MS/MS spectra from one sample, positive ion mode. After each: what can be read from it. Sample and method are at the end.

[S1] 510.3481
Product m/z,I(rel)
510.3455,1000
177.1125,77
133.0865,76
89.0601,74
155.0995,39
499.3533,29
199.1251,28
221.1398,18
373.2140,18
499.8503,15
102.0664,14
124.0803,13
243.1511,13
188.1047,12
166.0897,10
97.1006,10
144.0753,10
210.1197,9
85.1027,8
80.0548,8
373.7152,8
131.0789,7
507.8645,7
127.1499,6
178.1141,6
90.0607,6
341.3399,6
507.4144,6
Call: Ion formula probably C25H54NO5P2+. This scan alone may not settle the call. Retention 8.1 min.

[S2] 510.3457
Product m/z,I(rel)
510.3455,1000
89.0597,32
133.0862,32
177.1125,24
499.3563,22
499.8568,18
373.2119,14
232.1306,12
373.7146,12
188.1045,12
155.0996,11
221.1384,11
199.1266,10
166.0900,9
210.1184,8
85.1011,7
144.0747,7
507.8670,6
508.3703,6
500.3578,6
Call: Ion formula probably C25H54NO5P2+. This scan alone may not settle the call. Retention 8.1 min.

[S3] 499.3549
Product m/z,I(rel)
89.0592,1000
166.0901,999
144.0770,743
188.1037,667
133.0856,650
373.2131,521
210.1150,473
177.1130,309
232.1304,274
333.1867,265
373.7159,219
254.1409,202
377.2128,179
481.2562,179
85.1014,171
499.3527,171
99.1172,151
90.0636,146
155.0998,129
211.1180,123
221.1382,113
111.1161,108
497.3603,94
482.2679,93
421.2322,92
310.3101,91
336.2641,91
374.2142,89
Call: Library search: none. No confident formula. Small ions: 144.0770 C5H10N3O2+, 99.1172 C7H15+, 89.0592 C4H9O2+, 85.1014 C6H13+. Commonly read as 89.0592 (polyethylene glycol unit), though other structures fit. Retention 8.1 min.

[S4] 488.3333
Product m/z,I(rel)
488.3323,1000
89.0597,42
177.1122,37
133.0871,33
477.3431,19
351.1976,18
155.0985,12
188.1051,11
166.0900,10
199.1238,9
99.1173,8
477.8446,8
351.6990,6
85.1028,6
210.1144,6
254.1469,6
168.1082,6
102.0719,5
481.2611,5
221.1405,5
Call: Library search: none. No confident formula. Small ions: 99.1173 C7H15+, 89.0597 C4H9O2+. Commonly read as 89.0597 (polyethylene glycol unit), though other structures fit. Retention 8.1 min.

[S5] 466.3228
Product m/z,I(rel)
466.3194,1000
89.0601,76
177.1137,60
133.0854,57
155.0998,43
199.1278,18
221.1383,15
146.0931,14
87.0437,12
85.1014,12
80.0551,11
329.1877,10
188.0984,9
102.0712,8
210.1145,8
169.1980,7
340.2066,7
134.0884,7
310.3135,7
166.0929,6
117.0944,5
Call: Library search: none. No confident formula. Small ions: 89.0601 C4H9O2+, 87.0437 C4H7O2+, 85.1014 C6H13+. Commonly read as 89.0601 (polyethylene glycol unit), though other structures fit. Retention 8.1 min.

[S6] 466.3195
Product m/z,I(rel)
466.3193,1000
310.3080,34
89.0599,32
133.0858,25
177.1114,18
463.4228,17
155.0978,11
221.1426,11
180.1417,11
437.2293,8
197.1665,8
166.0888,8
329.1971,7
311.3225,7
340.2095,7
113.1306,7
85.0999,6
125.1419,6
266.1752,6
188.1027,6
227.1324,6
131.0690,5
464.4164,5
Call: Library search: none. No confident formula. Small ions: 133.0858 C6H13O3+, 89.0599 C4H9O2+. Commonly read as 133.0858 (polyethylene glycol unit), 89.0599 (polyethylene glycol unit), though other structures fit. Retention 8.2 min.

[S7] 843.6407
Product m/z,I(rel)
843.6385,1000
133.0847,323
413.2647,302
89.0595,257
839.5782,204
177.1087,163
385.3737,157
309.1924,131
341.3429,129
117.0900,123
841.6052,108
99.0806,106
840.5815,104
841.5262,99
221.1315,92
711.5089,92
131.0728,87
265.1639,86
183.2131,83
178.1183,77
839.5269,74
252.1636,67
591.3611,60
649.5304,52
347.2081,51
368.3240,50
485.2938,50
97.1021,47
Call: Ion formula probably C44H91O14+. This scan alone may not settle the call. Retention 8.2 min.

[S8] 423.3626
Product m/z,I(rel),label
423.3624,1000,C30H47O+ precursor
327.2681,505,C23H35O+
219.1745,216,C15H23O+
121.1014,178,C9H13+
339.2688,146,C24H35O+
217.1972,146,
109.1009,141,C8H13+
135.1170,136,C10H15+
328.2739,128,
133.1008,109,C10H13+
95.0865,107,C7H11+
147.1162,107,C11H15+
107.0849,100,C8H11+
175.1481,100,C13H19+
205.1953,97,C15H25+
161.1329,88,C12H17+
245.1895,85,C17H25O+
201.1633,83,C15H21+
137.1318,80,C10H17+
149.1312,79,
123.1167,67,C9H15+
193.1599,64,
145.1014,63,C11H13+
191.1782,62,
231.2092,61,
205.1597,60,C14H21O+
159.1180,57,
189.1628,54,
Call: C30H47O+; most likely C30H46O as [M+H]+. No structure assigned. (p = 0.84). Retention 8.2 min.

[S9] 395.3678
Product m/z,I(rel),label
395.3683,1000,C29H47+ precursor
159.1162,184,C12H15+
145.1011,167,C11H13+
133.1015,124,C10H13+
81.0704,103,C6H9+
173.1298,78,
147.1166,74,C11H15+
105.0694,56,C8H9+
199.1480,50,C15H19+
255.2088,48,
97.1011,48,C7H13+
119.0857,44,C9H11+
123.1173,43,C9H15+
135.1164,42,C10H15+
213.1626,40,
157.1012,40,C12H13+
95.0861,39,C7H11+
275.2721,39,
161.1339,39,
107.0841,37,
149.1311,35,
215.1795,35,C16H23+
117.0680,34,
109.1028,33,
187.1498,32,
91.0558,31,
93.0693,30,C7H9+
83.0869,28,
Call: Ion formula probably C29H47+. (p = 0.88). Retention 8.2 min.
Possible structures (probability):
- Ikshusterol, CCC(CCC(C)C1CCC2C3C(O)C=C4CC(O)CCC4(C)C3CCC12C)C(C)C as [M+H-2H2O]+: 0.19
- Stigmast-4-ene-3,6-diol, CCC(CCC(C)C1CCC2C3CC(O)C4=CC(O)CCC4(C)C3CCC12C)C(C)C as [M+H-2H2O]+: 0.04
- CCC(CCC(C)C1CCC2C3C=CC4=CC=CCC4(C)C3CCC12C)C(C)C as [M+H]+: 0.04
- not listed: 0.73

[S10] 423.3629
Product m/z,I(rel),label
423.3633,1000,C30H47O+ precursor
327.2670,627,C23H35O+
339.2662,272,
219.1758,256,
121.1020,237,C9H13+
175.1473,206,C13H19+
161.1332,160,C12H17+
95.0861,153,C7H11+
328.2740,150,
217.1954,148,C16H25+
147.1171,131,C11H15+
123.1173,120,C9H15+
201.1637,111,C15H21+
107.0851,105,C8H11+
119.0852,98,C9H11+
205.1966,93,
313.2516,92,C22H33O+
135.1172,81,C10H15+
189.1663,79,
187.1506,77,
109.1010,75,C8H13+
271.2047,75,C19H27O+
81.0695,71,C6H9+
259.2057,71,C18H27O+
205.1609,67,
285.2648,65,
207.1731,64,
145.0997,64,
Call: C30H47O+; most likely C30H46O as [M+H]+. No structure assigned. (p = 0.82). Retention 8.2 min.

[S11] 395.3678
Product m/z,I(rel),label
395.3677,1000,C29H47+ precursor
145.1013,138,C11H13+
159.1170,126,C12H15+
133.1012,88,C10H13+
147.1165,60,C11H15+
81.0701,49,C6H9+
173.1321,42,C13H17+
131.0855,39,C10H11+
275.2737,36,C20H35+
213.1641,29,C16H21+
95.0858,28,C7H11+
255.2121,28,
161.1326,26,C12H17+
97.1017,25,C7H13+
199.1481,25,C15H19+
85.1012,24,C6H13+
241.1951,24,C18H25+
107.0852,23,C8H11+
109.1015,21,C8H13+
157.1004,21,C12H13+
289.2896,20,C21H37+
247.2426,20,C18H31+
125.1338,19,
117.0696,19,C9H9+
111.1172,19,C8H15+
146.1048,18,
175.1482,16,C13H19+
187.1482,15,C14H19+
Call: Ion formula probably C29H47+. Likely class: Steroids and steroid derivatives. (p = 0.88). Retention 8.2 min.
Possible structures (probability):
- Ikshusterol, CCC(CCC(C)C1CCC2C3C(O)C=C4CC(O)CCC4(C)C3CCC12C)C(C)C as [M+H-2H2O]+: 0.19
- Stigmast-4-ene-3,6-diol, CCC(CCC(C)C1CCC2C3CC(O)C4=CC(O)CCC4(C)C3CCC12C)C(C)C as [M+H-2H2O]+: 0.04
- CCC(CCC(C)C1CCC2C3C=CC4=CC=CCC4(C)C3CCC12C)C(C)C as [M+H]+: 0.04
- not listed: 0.73

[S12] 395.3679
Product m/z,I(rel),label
395.3679,1000,C29H47+ precursor
145.1016,123,C11H13+
159.1163,91,C12H15+
133.1012,73,C10H13+
81.0705,66,C6H9+
147.1164,60,C11H15+
173.1333,43,C13H17+
131.0851,37,C10H11+
157.1011,33,C12H13+
275.2741,29,C20H35+
111.1166,28,C8H15+
241.1956,27,C18H25+
213.1647,26,C16H21+
255.2112,25,C19H27+
95.0855,24,C7H11+
109.1008,23,C8H13+
161.1330,23,C12H17+
107.0856,22,C8H11+
289.2910,21,
123.1170,20,C9H15+
119.0851,20,C9H11+
85.1022,18,C6H13+
97.1010,18,C7H13+
199.1469,17,
117.0693,17,C9H9+
93.0703,15,C7H9+
227.1789,15,C17H23+
121.1026,15,
Call: Ion formula probably C29H47+. (p = 0.88). Retention 8.3 min.
Possible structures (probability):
- Ikshusterol, CCC(CCC(C)C1CCC2C3C(O)C=C4CC(O)CCC4(C)C3CCC12C)C(C)C as [M+H-2H2O]+: 0.19
- Stigmast-4-ene-3,6-diol, CCC(CCC(C)C1CCC2C3CC(O)C4=CC(O)CCC4(C)C3CCC12C)C(C)C as [M+H-2H2O]+: 0.04
- CCC(CCC(C)C1CCC2C3C=CC4=CC=CCC4(C)C3CCC12C)C(C)C as [M+H]+: 0.04
- not listed: 0.73

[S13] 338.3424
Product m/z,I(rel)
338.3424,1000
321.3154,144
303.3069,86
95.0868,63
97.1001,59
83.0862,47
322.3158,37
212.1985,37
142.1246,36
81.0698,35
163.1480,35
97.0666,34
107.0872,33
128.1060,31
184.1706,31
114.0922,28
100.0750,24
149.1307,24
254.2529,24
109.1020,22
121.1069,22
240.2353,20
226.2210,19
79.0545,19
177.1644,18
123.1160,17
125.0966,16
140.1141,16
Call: Composition C22H44NO+; not identified further. This scan alone may not settle the call. Retention 8.3 min.

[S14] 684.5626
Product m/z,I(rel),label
684.5617,1000,C36H78NO10+ precursor
667.5383,225,C36H75O10+
133.0866,158,
89.0608,131,
668.5435,83,
177.1111,70,
85.1006,67,C6H13+
199.2043,62,
117.0909,56,C6H13O2+
141.1646,45,C10H21+
257.2479,42,C16H33O2+
623.5076,41,C34H71O9+
681.4739,37,
385.3653,34,
221.1376,29,
682.4599,26,
681.5436,26,
682.5242,26,
134.0937,24,
99.1199,23,
371.2273,20,C16H35O9+
297.3363,18,
81.0686,18,
265.1622,18,
669.5415,18,
682.4246,18,
415.2527,17,C18H39O10+
315.2911,16,
Call: [M+NH4]+ of C36H74O10; a weak lead is CCCCCCCCCCCCCCCCCCOCCOCCOCCOCCOCCOCCOCCOCCOCCO or something close to it. (p = 0.51). Retention 8.3 min.
Possible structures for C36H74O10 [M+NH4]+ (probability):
- CCCCCCCCCCCCCCCCCCOCCOCCOCCOCCOCCOCCOCCOCCOCCO: 0.41
- not listed: 0.59

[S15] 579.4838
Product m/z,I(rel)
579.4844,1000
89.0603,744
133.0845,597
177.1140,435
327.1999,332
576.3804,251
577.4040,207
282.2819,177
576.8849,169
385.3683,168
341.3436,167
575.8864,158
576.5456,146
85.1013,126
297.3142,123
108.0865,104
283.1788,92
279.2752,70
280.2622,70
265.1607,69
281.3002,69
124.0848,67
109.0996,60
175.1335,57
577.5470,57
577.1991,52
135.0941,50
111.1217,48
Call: Ion formula probably C32H67O8+. This scan alone may not settle the call. Retention 8.3 min.

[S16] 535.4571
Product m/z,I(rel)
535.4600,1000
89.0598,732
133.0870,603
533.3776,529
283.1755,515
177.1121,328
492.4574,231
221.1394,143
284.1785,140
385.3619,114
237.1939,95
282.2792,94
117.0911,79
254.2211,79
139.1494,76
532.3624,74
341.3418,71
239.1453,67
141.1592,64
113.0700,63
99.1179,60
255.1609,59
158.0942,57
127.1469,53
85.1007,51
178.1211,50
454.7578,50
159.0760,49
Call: C30H63O7+; most likely C30H62O7 as [M+H]+. No structure assigned. Retention 8.3 min.

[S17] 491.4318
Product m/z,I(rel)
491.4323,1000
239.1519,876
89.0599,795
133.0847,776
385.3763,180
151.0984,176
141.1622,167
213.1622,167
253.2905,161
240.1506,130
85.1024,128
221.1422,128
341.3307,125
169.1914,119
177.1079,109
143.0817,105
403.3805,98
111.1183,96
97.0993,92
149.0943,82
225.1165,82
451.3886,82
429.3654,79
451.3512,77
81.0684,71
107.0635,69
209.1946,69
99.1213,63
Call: Ion formula probably C28H59O6+. Retention 8.4 min.

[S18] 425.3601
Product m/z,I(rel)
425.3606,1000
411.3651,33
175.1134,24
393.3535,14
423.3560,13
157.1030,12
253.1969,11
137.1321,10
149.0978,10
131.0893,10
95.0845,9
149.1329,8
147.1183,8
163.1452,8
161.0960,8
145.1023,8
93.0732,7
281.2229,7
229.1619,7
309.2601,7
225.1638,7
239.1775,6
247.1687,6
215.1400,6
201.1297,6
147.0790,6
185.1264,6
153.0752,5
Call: Composition C24H50NaO4+; not identified further. Another ion of the same compound would help confirm this. Retention 8.4 min.

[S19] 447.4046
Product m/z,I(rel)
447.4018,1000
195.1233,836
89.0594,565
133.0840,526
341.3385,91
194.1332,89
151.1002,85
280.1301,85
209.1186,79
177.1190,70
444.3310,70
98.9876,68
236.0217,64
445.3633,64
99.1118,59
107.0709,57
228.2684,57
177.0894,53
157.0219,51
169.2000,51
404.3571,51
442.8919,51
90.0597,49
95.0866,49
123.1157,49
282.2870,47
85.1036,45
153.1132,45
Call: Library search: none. No confident formula. Small ions: 153.1132 C7H13N4+, 107.0709 C4H11O3+, 89.0594 C4H9O2+. Commonly read as 89.0594 (polyethylene glycol unit), though other structures fit. Retention 8.4 min.
